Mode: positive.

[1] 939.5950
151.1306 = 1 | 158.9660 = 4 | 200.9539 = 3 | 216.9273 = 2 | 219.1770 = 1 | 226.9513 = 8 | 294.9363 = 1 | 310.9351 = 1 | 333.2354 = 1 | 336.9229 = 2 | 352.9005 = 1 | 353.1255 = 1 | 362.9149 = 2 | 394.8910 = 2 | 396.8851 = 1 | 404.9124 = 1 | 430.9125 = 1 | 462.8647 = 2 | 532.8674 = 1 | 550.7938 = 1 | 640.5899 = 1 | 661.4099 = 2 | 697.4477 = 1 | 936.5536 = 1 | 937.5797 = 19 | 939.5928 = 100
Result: Best ion formula, uncertain: C51H88O13P+. This scan alone may not settle the call. Retention time: 520 s.

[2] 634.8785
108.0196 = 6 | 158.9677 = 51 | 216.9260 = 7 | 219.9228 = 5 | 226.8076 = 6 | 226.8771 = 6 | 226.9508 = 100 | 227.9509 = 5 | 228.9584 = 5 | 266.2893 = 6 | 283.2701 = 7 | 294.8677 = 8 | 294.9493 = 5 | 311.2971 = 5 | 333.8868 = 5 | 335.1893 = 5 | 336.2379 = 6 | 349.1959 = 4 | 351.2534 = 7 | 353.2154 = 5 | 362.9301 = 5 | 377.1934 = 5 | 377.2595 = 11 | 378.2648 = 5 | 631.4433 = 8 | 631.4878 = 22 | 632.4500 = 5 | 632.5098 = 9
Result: Likely inorganic or metal-containing ion. This scan alone may not settle the call. Retention time: 545 s.

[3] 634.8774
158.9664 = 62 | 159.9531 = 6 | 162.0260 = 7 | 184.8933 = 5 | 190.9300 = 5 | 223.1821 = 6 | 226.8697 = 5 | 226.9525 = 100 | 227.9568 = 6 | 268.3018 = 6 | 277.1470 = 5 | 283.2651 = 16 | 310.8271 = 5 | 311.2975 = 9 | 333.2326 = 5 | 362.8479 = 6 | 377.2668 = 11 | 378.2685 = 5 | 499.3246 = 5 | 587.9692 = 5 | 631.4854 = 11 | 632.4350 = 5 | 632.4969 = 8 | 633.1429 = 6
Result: Likely inorganic or metal-containing ion. This scan alone may not settle the call. Retention time: 548 s.

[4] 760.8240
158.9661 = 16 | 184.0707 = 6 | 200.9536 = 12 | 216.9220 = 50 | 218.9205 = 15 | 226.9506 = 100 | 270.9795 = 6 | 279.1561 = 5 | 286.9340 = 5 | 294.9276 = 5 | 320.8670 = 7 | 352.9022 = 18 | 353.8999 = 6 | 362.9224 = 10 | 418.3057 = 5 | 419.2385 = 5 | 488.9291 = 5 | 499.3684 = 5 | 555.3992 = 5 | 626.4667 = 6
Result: Reads as salt cluster ion (C10H10O20ClNa12+). Retention time: 550 s.

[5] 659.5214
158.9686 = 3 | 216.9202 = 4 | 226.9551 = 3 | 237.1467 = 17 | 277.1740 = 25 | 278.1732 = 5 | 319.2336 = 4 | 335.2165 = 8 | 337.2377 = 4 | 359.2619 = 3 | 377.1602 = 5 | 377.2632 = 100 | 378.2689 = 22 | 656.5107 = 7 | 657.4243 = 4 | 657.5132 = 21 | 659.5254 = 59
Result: Best ion formula, uncertain: C39H72NaO6+. This scan alone may not settle the call. Retention time: 553 s.

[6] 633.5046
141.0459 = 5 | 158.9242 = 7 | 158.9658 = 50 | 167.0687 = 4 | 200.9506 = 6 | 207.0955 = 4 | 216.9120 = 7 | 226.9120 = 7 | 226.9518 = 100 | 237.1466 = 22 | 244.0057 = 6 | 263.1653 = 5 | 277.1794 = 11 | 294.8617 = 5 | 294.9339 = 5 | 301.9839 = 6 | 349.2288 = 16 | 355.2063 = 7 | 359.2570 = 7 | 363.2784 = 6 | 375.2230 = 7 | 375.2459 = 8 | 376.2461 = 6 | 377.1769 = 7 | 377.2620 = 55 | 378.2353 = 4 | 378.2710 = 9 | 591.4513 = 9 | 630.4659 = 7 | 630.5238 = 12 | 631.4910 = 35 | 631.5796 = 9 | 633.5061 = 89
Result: Composition C37H70NaO6+; not identified further. This scan alone may not settle the call. Some main peaks are unassigned, so the spectrum may be mixed. Retention time: 555 s.

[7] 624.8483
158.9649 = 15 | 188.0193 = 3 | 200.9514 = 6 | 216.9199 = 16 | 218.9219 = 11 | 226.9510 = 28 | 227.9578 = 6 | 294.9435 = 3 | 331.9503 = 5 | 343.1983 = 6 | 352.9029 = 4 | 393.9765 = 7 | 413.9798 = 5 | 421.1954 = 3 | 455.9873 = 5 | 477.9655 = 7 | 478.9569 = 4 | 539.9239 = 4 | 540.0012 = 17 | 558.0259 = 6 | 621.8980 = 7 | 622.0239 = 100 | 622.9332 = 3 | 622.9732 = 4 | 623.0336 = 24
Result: Likely inorganic or metal-containing ion. This scan alone may not settle the call. Retention time: 558 s.

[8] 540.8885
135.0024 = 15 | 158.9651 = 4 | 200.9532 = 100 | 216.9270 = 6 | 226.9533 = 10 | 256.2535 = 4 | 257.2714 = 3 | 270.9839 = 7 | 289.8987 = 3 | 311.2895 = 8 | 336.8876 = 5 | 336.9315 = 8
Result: Likely inorganic or metal-containing ion. Retention time: 559 s.

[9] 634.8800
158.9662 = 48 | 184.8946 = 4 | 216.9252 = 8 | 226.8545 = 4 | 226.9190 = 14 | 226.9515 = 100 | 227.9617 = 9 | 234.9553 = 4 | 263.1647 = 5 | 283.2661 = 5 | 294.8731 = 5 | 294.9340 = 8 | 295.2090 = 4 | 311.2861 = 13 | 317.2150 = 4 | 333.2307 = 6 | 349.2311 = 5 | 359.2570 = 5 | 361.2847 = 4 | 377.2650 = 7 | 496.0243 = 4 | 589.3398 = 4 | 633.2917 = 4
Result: Likely inorganic or metal-containing ion. Retention time: 561 s.

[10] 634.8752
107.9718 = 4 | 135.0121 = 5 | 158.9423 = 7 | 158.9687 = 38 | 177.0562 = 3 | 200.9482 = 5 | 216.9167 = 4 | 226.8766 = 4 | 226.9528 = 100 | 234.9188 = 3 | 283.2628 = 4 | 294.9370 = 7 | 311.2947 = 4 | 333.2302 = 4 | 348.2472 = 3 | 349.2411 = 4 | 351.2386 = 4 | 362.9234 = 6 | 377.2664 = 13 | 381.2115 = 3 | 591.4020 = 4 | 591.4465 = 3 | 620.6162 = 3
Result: Likely inorganic or metal-containing ion. Retention time: 562 s.

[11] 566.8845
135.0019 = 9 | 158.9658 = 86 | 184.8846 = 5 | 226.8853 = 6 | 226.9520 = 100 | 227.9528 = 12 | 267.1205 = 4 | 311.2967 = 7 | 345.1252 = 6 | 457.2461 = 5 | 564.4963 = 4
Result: Likely inorganic or metal-containing ion. Retention time: 564 s.

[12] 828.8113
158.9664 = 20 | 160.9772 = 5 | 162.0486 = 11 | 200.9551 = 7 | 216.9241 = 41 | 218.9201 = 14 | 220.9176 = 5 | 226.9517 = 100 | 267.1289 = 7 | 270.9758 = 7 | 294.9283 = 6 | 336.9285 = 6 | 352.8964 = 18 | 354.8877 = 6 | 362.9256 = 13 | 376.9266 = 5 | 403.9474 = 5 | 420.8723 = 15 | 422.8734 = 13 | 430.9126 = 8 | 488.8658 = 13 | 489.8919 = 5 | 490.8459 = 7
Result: Reads as salt cluster ion (C11H11O22ClNa13+). This scan alone may not settle the call. Retention time: 574 s.

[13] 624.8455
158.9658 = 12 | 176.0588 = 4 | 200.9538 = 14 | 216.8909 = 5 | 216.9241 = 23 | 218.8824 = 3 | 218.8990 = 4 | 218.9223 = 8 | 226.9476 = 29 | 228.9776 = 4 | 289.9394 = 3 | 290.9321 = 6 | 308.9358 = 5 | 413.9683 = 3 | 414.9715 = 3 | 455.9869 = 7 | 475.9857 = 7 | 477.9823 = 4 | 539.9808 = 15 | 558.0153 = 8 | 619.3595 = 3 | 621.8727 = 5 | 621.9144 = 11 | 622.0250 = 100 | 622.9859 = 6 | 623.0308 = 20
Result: Likely inorganic or metal-containing ion. This scan alone may not settle the call. Retention time: 576 s.

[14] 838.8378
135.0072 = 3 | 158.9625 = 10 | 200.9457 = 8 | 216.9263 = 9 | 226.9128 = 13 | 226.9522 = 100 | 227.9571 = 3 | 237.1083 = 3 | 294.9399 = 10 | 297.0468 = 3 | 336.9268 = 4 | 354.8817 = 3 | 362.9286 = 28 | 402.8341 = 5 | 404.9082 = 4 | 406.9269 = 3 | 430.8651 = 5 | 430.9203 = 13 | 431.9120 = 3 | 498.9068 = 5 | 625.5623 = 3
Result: Reads as salt cluster ion (C12H8O20F6Na11+). Retention time: 577 s.

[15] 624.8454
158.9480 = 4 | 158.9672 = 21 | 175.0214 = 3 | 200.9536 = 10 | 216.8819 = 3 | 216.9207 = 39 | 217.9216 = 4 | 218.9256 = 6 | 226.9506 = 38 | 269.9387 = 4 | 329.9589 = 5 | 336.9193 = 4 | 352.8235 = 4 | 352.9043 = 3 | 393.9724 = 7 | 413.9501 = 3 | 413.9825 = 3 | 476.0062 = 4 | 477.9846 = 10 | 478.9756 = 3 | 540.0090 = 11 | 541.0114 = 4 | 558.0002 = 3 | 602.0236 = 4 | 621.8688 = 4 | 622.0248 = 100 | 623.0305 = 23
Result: Likely inorganic or metal-containing ion. This scan alone may not settle the call. Retention time: 578 s.

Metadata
Source given for the study: animalia
Acquired on: maXis
Preparation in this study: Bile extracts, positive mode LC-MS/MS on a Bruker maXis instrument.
Method: positive mode LC-MS/MS, maXis
Material: bile
Dataset: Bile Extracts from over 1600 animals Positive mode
Keywords: Bile Acids, Animals, Bile Salts
